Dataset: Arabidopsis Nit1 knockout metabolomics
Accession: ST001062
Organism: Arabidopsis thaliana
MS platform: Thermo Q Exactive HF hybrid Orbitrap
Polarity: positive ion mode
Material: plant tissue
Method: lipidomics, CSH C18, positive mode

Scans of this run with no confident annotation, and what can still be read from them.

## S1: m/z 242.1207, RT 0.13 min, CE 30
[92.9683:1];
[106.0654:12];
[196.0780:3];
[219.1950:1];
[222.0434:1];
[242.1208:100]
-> Ion C12H20NO2S+, likely [M+H]+ of C12H19NO2S; structure open. This scan alone may not settle the call. Confidence 0.70.
Peak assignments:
- 242.1208: C12H20NO2S+ (precursor)
- 106.0654: C7H8N+

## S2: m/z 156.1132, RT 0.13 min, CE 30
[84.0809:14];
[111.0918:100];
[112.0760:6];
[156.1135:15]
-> Ion C7H14N3O+, likely [M+H]+ of C7H13N3O; structure open. Class: Carboxylic acids and derivatives. Confidence 0.71.
Peak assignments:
- 156.1135: C7H14N3O+ (precursor)
- 112.0760: C6H10NO+
- 111.0918: C6H11N2+
- 84.0809: C5H10N+

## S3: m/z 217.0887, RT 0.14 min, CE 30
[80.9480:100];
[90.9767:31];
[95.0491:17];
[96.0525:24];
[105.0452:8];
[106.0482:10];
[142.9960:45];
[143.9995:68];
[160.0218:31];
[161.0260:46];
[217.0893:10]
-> Losses from the precursor: C4H8 to 161.0260. By mass alone: 95.0491 C6H7O+.

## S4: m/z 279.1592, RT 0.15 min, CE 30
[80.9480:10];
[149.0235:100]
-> [M+H]+ of C16H22O4; a weak lead is Dibutyl phthalate, CCCCOC(=O)c1ccccc1C(=O)OCCCC or something close to it. Class: Benzene and substituted derivatives. Confidence 0.52.
Peak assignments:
- 149.0235: C8H5O3+
Structure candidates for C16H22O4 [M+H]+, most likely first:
- Dibutyl phthalate, CCCCOC(=O)c1ccccc1C(=O)OCCCC: 0.47
- other: 0.53

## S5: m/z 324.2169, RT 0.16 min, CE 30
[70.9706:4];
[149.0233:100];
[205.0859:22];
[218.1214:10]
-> Ion formula probably C18H30NO4+. Confidence 0.52.
Peak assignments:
- 149.0233: C8H5O3+

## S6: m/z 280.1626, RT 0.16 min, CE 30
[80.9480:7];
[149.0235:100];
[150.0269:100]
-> Composition C16H23O4+; not identified further. What was isolated is the M+1 isotope of that ion.

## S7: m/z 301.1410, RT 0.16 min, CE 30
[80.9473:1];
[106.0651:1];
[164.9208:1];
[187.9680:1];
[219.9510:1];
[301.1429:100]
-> Composition C16H22NaO4+; not identified further. Another ion of the same compound would help confirm this.

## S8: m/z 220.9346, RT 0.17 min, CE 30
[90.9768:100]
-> Likely inorganic or metal-containing ion. Confidence 0.65.
